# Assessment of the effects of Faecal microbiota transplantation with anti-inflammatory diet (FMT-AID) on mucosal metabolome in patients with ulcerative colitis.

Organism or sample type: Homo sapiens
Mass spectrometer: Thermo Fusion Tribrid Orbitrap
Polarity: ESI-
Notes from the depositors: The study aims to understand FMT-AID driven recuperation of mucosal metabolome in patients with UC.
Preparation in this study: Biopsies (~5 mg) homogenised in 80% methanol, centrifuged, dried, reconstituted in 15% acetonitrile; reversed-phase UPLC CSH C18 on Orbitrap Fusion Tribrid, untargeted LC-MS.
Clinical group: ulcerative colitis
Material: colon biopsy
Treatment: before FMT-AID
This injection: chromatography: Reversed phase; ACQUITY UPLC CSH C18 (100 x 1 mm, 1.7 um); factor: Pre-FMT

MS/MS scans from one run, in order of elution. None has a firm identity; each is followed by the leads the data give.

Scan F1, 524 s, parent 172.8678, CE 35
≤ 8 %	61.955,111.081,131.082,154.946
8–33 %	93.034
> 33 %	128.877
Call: Reads as inorganic or metal-containing ion. A better scan would help confirm this. (p = 0.78) The spectrum may be mixed.

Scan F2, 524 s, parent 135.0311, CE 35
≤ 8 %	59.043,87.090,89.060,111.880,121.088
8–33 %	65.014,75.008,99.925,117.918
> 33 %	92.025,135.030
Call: Ion formula probably C5H3N4O-. The call may need more than this one scan. (p = 0.73) The spectrum may be mixed.
Fragment ions: 135.030 C5H3N4O- (precursor); 92.025 C4H2N3- (HNCO lost); 65.014 C3HN2- (C2H2N2O lost)

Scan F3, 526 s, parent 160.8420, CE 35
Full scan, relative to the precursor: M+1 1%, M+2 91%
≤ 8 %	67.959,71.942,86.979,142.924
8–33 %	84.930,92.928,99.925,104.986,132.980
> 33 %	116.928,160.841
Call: Reads as inorganic or metal-containing ion. (p = 0.80)

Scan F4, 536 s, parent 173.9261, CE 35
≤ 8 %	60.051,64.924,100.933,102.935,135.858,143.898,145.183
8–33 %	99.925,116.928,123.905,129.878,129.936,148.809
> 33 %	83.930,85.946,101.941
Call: Reads as inorganic or metal-containing ion. (p = 0.80)

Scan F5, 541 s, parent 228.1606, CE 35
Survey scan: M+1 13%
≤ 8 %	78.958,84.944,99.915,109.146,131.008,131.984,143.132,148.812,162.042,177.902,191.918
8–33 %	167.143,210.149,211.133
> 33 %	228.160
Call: The ion is C12H22NO3-. A better scan would help confirm this. (p = 0.94).
Fragment ions: 228.160 C12H22NO3- (precursor); 211.133 C12H19O3- (NH3 lost); 210.149 C12H20NO2- (H2O lost); 167.143 C11H19O- (CH3NO2 lost)

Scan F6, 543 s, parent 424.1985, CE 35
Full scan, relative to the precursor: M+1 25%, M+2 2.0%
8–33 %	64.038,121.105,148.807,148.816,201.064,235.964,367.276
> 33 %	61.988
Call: Candidate ion formulas, none certain: C21H30NO8- (score 0.25, explains 38%).

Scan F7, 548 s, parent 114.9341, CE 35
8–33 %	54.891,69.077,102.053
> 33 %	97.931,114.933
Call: Reads as inorganic or metal-containing ion. (p = 0.65)

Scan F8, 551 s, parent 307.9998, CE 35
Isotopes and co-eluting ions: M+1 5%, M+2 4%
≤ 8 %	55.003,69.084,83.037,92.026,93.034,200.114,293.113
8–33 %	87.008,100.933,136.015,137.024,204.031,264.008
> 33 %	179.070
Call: Neutral losses: CO2 to 264.008.

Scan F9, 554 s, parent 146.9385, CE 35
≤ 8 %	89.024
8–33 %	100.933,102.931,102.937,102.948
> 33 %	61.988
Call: Unknown. The spectrum may be mixed.

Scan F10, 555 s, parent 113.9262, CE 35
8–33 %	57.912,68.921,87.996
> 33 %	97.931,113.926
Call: Reads as inorganic or metal-containing ion. (p = 0.65)

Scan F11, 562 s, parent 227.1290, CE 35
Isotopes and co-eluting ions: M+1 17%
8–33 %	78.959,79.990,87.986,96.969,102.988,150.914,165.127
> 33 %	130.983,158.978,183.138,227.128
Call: A weak lead: FA 12:2;O2, C12H20O4, [M-H]-. Much of the strong signal is not assigned to this ion.

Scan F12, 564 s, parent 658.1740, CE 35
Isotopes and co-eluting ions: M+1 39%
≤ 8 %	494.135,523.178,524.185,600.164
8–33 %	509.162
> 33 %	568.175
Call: Candidate ion formulas, none certain: C38H28NO10- (score 0.52, explains 100%). If right, neutral C38H29NO10, [M-H]-. Under C38H28NO10-: peaks explained: 600.164 C36H26NO8-, 568.175 C36H26NO6-, 524.185 C35H26NO4-.

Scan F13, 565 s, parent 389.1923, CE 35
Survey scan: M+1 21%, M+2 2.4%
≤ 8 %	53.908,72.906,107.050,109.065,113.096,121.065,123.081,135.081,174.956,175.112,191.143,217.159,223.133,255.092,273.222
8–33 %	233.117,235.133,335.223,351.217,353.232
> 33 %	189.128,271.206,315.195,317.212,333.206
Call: Likely Prostaglandin E2, CCCCCC(O)C=CC1C(O)CC(=O)C1CC=CCCCC(=O)O or a close isomer (C20H32O5, [M+Cl]-). Likely class: Fatty Acyls. The selected precursor is its M+2 isotope peak. (p = 0.75)

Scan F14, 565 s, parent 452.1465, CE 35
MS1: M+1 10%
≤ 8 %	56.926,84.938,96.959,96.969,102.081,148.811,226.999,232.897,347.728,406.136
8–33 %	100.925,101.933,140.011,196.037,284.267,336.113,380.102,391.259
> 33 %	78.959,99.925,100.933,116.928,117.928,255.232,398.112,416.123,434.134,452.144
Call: Neutral losses: H2O to 434.134, 2 H2O to 416.123, 3 H2O to 398.112.

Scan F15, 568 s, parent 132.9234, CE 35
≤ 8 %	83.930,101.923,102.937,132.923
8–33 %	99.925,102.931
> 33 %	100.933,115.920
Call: Reads as inorganic or metal-containing ion. (p = 0.80)

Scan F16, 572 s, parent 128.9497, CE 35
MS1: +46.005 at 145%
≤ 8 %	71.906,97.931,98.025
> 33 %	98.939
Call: Reads as inorganic or metal-containing ion. (p = 0.65)
